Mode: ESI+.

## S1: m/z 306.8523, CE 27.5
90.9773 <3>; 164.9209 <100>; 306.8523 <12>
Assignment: Reads as inorganic or metal-containing ion. (p = 0.80). It comes off at 2094 s.

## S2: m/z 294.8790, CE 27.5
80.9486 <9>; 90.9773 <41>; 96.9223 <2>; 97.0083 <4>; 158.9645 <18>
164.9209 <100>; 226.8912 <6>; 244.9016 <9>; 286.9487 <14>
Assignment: Reads as inorganic or metal-containing ion. (p = 0.80) The spectrum may be mixed. It comes off at 2094 s.

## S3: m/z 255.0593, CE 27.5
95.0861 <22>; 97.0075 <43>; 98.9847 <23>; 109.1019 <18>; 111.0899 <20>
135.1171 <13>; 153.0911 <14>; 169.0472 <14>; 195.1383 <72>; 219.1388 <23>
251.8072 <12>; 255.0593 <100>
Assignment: Unknown. It comes off at 2094 s.

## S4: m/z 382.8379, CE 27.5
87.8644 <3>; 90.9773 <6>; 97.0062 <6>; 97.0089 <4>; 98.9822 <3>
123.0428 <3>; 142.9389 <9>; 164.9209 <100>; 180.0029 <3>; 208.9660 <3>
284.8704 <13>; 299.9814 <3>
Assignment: Reads as inorganic or metal-containing ion. (p = 0.80). It comes off at 2094 s.

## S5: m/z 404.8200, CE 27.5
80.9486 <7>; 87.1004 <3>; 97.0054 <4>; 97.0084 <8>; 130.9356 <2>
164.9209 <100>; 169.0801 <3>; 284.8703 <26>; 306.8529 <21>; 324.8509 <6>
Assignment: Reads as inorganic or metal-containing ion. (p = 0.80). It comes off at 2095 s.

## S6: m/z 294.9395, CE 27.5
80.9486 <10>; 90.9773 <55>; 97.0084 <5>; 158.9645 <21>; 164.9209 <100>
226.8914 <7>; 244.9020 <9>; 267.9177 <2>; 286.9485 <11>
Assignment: Reads as inorganic or metal-containing ion. A better scan would help confirm this. (p = 0.78) The spectrum may be mixed. It comes off at 2095 s.

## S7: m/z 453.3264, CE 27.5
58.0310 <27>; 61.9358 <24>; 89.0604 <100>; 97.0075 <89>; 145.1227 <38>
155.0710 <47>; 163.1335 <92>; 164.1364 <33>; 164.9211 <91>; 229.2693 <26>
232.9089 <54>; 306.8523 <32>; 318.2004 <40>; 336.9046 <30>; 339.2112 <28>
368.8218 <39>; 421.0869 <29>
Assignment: The ion is C22H46NO8+. What was isolated is the M+1 isotope of that ion. It comes off at 2095 s.

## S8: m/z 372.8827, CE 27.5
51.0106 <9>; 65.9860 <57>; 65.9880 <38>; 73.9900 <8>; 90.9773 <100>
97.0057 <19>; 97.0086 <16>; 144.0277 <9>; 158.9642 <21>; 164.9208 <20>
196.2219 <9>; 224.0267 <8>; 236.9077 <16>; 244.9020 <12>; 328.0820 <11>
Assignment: Reads as inorganic or metal-containing ion. (p = 0.80) The spectrum may be mixed. It comes off at 2096 s.

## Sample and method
MS platform: Thermo Q Exactive Orbitrap
Run type: blank
Method: ACN phase; reversed phase C18; positive mode
Project: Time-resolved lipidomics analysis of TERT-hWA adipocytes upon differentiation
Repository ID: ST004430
